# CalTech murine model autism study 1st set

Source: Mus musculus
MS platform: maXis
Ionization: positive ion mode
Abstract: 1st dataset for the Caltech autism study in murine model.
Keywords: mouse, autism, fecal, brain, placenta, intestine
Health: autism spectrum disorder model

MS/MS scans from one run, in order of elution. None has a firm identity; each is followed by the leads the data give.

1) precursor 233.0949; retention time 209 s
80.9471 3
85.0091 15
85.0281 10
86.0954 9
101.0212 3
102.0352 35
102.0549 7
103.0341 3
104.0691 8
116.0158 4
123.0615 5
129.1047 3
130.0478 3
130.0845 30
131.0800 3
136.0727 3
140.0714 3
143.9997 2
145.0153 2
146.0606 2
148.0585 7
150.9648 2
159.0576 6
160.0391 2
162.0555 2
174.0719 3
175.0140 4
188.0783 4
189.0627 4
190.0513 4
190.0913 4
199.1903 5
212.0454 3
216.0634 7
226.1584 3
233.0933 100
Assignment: C9H17N2O3S+; most likely C9H16N2O3S as [M+H]+. No structure assigned.
Annotated peaks: 85.0091 C4H5S+ loss of C5H12N2O3; 85.0281 C4H5O2+ loss of C5H12N2OS; 86.0954 C5H12N+ loss of C4H5NO3S; 102.0549 C4H8NO2+ loss of C5H9NOS; 104.0691 C4H10NO2+ loss of C5H7NOS; 116.0158 C4H6NOS+ loss of C5H11NO2; 130.0478 C5H8NO3+ loss of C4H9NS; 130.0845 C6H12NO2+ loss of C3H5NOS; 131.0800 C5H11N2O2+ loss of C4H6OS; 159.0576 C6H11N2OS+ loss of C3H6O2; 190.0513 C7H12NO3S+ loss of C2H5N; 233.0933 C9H17N2O3S+ precursor

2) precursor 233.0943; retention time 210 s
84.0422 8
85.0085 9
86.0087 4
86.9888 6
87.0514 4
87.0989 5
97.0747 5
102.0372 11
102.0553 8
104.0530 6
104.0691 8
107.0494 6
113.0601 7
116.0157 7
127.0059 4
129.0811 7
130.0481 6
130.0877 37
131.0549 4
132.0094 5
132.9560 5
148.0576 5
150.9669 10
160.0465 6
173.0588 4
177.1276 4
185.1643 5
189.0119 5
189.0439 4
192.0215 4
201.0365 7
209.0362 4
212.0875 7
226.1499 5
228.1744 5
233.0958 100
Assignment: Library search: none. No confident formula. Small ions: 107.0494 C7H7O+, 104.0691 C4H10NO2+, 102.0553 C4H8NO2+.

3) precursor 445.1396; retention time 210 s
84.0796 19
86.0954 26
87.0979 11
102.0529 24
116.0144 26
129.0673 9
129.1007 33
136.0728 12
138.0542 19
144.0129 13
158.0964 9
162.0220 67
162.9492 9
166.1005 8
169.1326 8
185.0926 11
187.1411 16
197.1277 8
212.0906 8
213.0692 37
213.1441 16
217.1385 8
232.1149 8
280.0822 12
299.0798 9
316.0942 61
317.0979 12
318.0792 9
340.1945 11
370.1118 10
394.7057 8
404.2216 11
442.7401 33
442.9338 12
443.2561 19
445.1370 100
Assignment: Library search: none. No confident formula. Precursor loses C5H7NO3 to 316.0942, C6H10O4 to 299.0798. Small ions: 158.0964 C11H12N+, 86.0954 C5H12N+, 84.0796 C5H10N+. Often a marker: 86.0954 (leucine or isoleucine immonium), 84.0796 (lysine or pipecolate immonium); isomers are possible.

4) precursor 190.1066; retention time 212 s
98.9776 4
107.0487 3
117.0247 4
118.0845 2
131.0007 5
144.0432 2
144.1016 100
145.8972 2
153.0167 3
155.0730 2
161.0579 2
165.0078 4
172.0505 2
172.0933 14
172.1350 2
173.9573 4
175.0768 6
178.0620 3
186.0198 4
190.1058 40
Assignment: Composition C8H16NO4+; not identified further. Class: Carboxylic acids and derivatives. A better scan would help confirm this.
Annotated peaks: 144.1016 C7H14NO2+ loss of CH2O2; 190.1058 C8H16NO4+ precursor

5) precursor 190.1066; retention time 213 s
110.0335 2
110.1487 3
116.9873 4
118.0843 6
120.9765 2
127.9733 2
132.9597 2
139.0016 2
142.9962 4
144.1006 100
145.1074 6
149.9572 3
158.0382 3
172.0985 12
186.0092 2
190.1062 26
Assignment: Composition C8H16NO4+; not identified further. Class: Carboxylic acids and derivatives. A better scan would help confirm this.
Annotated peaks: 118.0843 C5H12NO2+ loss of C3H4O2; 144.1006 C7H14NO2+ loss of CH2O2; 190.1062 C8H16NO4+ precursor

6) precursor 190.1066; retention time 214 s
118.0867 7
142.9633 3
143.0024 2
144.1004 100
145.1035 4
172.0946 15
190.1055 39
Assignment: Composition C8H16NO4+; not identified further. Class: Carboxylic acids and derivatives. A better scan would help confirm this.
Annotated peaks: 144.1004 C7H14NO2+ loss of CH2O2; 172.0946 C8H14NO3+ loss of H2O; 190.1055 C8H16NO4+ precursor

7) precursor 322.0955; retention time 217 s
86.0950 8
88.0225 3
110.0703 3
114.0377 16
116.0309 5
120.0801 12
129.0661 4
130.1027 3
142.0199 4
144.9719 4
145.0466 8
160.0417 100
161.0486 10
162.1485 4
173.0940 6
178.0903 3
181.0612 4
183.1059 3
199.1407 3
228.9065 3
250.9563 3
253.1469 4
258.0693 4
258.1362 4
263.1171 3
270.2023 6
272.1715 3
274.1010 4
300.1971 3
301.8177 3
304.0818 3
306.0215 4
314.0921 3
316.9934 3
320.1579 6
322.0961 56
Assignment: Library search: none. No confident formula. Precursor loses C6H10O5 to 160.0417. Small ions: 120.0801 C8H10N+, 86.0950 C5H12N+.

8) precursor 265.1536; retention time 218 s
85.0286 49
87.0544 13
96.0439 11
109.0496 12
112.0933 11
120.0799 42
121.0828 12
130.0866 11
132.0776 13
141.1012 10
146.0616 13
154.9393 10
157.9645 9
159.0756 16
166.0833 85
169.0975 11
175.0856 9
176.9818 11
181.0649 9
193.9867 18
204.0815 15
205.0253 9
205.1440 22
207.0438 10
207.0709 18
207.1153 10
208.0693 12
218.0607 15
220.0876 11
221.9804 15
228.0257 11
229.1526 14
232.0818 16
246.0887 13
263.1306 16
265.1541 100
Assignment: Tentative composition C14H21N2O3+.

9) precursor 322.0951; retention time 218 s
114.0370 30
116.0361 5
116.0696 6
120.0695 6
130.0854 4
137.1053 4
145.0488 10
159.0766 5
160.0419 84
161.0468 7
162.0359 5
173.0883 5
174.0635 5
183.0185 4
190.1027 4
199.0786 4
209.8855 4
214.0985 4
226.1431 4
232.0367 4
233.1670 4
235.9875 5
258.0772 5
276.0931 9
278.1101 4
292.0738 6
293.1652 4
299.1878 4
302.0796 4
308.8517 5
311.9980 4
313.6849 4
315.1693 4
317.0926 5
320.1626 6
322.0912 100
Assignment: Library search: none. No confident formula. Precursor loses C6H10O5 to 160.0419. Small ions: 116.0696 C5H10NO2+.

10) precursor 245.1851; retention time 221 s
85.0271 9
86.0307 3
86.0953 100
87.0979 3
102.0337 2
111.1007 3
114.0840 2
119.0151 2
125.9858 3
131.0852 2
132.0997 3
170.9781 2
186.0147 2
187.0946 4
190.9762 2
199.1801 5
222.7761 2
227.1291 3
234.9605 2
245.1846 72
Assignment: Tentative composition C12H25N2O3+. A better scan would help confirm this.
Annotated peaks: 85.0271 C4H5O2+ loss of C8H20N2O; 86.0953 C5H12N+ loss of C7H13NO3; 199.1801 C11H23N2O+ loss of CH2O2; 245.1846 C12H25N2O3+ precursor

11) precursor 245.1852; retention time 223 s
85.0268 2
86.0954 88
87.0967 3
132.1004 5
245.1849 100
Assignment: Tentative composition C12H25N2O3+. A better scan would help confirm this.
Annotated peaks: 86.0954 C5H12N+ loss of C7H13NO3; 132.1004 C6H14NO2+ loss of C6H11NO; 245.1849 C12H25N2O3+ precursor

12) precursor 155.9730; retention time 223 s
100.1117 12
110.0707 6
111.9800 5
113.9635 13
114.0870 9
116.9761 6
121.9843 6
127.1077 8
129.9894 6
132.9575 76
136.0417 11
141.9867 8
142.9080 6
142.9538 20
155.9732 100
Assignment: Reads as inorganic or metal-containing ion. A better scan would help confirm this.

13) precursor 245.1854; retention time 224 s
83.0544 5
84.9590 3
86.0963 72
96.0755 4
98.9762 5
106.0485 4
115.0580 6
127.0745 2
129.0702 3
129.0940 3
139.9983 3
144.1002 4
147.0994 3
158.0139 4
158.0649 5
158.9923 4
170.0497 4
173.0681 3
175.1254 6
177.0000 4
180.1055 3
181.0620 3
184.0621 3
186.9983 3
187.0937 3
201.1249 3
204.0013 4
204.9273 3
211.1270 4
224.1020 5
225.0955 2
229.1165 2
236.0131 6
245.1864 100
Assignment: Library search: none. Tentative formulas, best first: C12H25N2O3+ (26% of fragment height). Small ions: 86.0963 C5H12N+. Often a marker: 86.0963 (leucine or isoleucine immonium); isomers are possible.

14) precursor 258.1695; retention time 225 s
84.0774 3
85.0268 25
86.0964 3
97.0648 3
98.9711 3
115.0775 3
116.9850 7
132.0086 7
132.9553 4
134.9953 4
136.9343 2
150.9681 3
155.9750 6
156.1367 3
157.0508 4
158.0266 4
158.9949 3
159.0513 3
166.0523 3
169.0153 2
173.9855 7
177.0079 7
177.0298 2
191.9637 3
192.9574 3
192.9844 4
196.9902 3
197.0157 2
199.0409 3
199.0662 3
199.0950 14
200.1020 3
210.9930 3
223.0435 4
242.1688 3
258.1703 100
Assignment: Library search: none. Tentative formulas, best first: C13H24NO4+ (35% of fragment height). Precursor loses C3H9N to 199.0950. Small ions: 97.0648 C6H9O+, 86.0964 C5H12N+.

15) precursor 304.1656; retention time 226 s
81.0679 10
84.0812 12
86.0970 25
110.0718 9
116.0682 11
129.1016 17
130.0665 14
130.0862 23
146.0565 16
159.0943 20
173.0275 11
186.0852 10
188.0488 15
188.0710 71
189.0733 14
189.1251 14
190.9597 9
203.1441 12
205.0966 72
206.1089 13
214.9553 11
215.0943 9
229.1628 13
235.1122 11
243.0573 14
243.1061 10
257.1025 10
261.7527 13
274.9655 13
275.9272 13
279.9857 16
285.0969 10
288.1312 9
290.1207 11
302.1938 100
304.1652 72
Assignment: Tentative composition C16H22N3O3+.

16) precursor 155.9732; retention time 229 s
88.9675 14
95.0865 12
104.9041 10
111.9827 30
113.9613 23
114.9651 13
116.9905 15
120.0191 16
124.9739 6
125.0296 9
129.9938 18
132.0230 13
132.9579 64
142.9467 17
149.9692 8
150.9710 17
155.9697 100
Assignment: Reads as inorganic or metal-containing ion. A better scan would help confirm this.
